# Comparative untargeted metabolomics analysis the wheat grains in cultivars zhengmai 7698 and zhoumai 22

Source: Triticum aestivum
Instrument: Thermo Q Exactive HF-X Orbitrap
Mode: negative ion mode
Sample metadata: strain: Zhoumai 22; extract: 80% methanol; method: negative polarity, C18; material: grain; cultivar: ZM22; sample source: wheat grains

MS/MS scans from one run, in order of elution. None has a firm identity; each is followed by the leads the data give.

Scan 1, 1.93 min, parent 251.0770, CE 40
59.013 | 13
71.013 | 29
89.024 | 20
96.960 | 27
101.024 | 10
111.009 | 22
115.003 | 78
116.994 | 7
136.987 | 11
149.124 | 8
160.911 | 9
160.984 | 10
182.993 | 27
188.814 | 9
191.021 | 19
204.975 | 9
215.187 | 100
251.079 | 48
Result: Tentative composition C9H15O8-. A better scan would help confirm this. The spectrum may be mixed.

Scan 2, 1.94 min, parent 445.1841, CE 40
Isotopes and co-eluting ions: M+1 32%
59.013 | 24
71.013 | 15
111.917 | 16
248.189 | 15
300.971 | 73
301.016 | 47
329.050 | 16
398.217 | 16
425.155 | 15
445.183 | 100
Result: No formula scored well. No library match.

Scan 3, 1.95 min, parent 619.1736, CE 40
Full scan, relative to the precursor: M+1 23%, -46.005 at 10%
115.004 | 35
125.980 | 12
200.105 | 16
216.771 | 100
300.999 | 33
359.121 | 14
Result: Tentative composition C22H35O20-. A better scan would help confirm this.

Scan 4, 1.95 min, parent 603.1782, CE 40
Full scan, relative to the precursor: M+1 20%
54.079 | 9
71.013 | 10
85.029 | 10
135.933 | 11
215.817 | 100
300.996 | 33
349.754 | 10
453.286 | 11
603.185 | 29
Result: Tentative composition C22H35O19-. A better scan would help confirm this. Much of the strong signal is not assigned to this ion.

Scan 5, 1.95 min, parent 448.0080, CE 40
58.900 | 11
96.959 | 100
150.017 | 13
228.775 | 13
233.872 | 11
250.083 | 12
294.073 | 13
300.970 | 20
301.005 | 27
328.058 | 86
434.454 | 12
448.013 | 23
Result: Likely inorganic or metal-containing ion. A better scan would help confirm this. (p = 0.77)

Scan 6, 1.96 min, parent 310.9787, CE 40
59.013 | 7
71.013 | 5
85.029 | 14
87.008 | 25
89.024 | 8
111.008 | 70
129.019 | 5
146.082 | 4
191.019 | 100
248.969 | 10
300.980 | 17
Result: Candidate ion formulas, none certain: C10H8BrN4O3- (score 0.32, explains 69%). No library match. The spectrum may be mixed.

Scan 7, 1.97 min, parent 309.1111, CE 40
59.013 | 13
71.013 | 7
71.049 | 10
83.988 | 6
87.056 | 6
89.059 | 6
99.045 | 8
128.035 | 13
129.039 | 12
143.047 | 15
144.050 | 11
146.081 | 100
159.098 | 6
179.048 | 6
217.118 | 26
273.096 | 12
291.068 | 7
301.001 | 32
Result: No formula scored well. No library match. The spectrum may be mixed.

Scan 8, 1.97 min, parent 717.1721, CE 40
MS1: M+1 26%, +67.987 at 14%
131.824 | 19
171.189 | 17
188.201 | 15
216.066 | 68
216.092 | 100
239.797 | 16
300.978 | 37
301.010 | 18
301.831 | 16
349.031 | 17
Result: Tentative composition C24H36F3O21-. This ion alone may not settle the call. (p = 0.75).
Peak formulas, by exact mass: m/z 216.092 C17H12-•; m/z 349.031 C17H8F3O5-

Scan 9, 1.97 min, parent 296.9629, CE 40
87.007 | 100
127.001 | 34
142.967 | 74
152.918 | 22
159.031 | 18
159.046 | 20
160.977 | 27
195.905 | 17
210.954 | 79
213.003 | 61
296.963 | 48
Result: Likely inorganic or metal-containing ion. (p = 0.80) The spectrum may be mixed.

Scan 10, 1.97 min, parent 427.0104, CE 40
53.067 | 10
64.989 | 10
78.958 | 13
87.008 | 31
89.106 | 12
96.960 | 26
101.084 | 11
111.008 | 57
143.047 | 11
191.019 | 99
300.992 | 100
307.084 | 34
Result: No formula scored well. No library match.

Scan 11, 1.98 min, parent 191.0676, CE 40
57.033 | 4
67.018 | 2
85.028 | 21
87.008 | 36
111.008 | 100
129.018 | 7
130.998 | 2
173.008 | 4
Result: Tentative composition C6H11N2O5-. (p = 0.80) The spectrum may be mixed.
Peak formulas, by exact mass: m/z 57.033 C3H5O- loss of C3H6N2O4; m/z 85.028 C4H5O2- loss of C2H6N2O3; m/z 87.008 C3H3O3- loss of C3H8N2O2; m/z 111.008 C5H3O3- loss of CH8N2O2; m/z 129.018 C5H5O4- loss of CH6N2O

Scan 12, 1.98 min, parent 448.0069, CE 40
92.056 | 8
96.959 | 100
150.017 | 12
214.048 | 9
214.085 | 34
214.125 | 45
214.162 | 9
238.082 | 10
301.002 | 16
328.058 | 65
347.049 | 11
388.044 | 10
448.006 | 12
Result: Likely inorganic or metal-containing ion. A better scan would help confirm this. (p = 0.78)

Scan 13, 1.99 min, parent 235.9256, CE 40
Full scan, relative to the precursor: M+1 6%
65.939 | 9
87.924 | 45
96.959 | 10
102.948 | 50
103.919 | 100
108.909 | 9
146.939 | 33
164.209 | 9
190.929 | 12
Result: Likely inorganic or metal-containing ion. (p = 0.80)

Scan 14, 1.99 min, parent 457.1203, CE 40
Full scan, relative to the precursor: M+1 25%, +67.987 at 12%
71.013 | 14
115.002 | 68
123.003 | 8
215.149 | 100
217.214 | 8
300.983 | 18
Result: The ion is C16H25O15-. A better scan would help confirm this. Much of the strong signal is not assigned to this ion.

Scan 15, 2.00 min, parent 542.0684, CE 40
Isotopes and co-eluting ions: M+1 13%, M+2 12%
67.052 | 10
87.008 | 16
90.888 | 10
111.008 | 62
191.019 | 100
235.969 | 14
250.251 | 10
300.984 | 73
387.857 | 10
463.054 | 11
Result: No formula scored well. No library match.
